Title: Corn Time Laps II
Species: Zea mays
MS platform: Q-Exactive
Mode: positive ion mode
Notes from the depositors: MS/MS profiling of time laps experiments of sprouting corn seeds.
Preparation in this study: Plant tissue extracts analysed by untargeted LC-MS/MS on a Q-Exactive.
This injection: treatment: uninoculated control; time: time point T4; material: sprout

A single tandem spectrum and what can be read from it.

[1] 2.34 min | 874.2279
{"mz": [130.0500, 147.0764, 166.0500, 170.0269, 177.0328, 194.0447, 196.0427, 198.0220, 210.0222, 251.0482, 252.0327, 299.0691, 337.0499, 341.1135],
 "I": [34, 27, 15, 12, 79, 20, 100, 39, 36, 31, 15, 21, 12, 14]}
Small ions: 147.0764 C5H11N2O3+, 130.0500 C5H8NO3+.
